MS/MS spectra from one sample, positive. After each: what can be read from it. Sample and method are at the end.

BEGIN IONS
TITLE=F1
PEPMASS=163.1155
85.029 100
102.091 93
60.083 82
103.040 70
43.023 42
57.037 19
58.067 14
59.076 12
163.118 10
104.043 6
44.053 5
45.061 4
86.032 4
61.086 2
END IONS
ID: The ion is C7H16NO3+. Likely class: Organonitrogen compounds. The selected precursor is its M+1 isotope peak. Confidence 0.98.

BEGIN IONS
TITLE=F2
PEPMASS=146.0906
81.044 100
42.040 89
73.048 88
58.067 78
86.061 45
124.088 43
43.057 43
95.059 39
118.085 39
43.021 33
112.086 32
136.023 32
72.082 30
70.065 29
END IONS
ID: Small ions: 70.065 C4H8N+. Possible markers: 70.065 (proline immonium).

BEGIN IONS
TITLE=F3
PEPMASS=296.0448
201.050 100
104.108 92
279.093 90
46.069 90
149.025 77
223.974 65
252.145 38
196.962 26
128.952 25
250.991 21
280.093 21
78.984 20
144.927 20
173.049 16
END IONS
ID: No confident match or formula.

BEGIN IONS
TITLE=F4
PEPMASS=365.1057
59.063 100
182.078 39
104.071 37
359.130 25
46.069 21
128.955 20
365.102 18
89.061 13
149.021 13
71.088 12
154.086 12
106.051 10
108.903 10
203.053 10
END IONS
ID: Neutral losses: C6H10O5 to 203.053. Small ions: 104.071 C4H10NO2+, 89.061 C4H9O2+.

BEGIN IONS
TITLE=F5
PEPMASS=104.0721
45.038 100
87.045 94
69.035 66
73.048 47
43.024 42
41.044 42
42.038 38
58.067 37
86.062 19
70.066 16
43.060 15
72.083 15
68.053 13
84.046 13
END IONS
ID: Neutral losses: NH3 to 87.045, H2O to 86.062, H2O + NH3 to 69.035, CH2O2 to 58.067. Small ions: 87.045 C4H7O2+, 86.062 C4H8NO+, 70.066 C4H8N+. Possible markers: 70.066 (proline immonium).

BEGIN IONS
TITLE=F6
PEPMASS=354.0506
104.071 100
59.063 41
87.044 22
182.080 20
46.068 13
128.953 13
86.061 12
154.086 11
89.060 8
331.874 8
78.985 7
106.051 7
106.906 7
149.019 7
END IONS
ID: Small ions: 104.071 C4H10NO2+, 89.060 C4H9O2+, 87.044 C4H7O2+, 86.061 C4H8NO+.

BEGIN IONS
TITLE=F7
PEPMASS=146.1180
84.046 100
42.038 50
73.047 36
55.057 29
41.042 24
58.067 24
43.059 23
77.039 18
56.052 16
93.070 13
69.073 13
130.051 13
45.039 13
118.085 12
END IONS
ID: The ion is C7H16NO2+. Some main peaks are unassigned, so the spectrum may be mixed.

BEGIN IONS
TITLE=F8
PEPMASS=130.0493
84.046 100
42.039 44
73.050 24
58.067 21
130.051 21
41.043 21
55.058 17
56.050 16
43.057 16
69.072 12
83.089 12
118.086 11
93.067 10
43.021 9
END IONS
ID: The ion is C5H8NO3+. Some main peaks are unassigned, so the spectrum may be mixed.

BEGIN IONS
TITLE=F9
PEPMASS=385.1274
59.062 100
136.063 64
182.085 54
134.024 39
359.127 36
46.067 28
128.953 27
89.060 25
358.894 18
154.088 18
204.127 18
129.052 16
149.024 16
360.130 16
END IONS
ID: Small ions: 89.060 C4H9O2+, 46.067 C2H8N+. Possible markers: 89.060 (polyethylene glycol unit).

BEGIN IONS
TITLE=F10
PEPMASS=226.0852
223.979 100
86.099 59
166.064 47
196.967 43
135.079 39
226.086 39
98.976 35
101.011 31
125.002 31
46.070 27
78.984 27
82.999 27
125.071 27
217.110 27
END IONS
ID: Neutral losses: C2H4O2 to 166.064.

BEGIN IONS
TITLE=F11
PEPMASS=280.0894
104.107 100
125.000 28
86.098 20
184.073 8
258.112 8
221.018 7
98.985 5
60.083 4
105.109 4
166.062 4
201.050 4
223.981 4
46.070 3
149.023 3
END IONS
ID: Small ions: 86.098 C5H12N+. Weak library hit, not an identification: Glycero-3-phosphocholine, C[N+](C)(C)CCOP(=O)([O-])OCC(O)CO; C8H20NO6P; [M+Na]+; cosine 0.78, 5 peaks.

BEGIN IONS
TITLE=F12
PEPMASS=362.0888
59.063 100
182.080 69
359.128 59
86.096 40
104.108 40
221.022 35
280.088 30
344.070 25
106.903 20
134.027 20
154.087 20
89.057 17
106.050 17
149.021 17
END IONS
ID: Small ions: 106.050 C3H8NO3+, 104.108 C5H14NO+, 86.096 C5H12N+. Possible markers: 104.108 (choline), 86.096 (leucine or isoleucine immonium).

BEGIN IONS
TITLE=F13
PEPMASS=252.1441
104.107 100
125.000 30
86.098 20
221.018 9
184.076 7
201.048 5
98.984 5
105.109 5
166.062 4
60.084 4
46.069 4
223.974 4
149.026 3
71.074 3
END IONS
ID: Small ions: 104.107 C5H14NO+, 86.098 C5H12N+. Possible markers: 104.107 (choline), 86.098 (leucine or isoleucine immonium).

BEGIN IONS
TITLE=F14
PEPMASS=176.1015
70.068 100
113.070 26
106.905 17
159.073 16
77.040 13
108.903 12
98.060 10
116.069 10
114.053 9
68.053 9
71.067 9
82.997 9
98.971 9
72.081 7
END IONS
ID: Small ions: 72.081 C4H10N+.

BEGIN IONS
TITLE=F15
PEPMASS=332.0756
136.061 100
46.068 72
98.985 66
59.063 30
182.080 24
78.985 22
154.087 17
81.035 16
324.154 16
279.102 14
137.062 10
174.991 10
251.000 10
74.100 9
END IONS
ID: Ion C10H15N5O6P+, likely [M+H]+ of C10H14N5O6P; structure open.
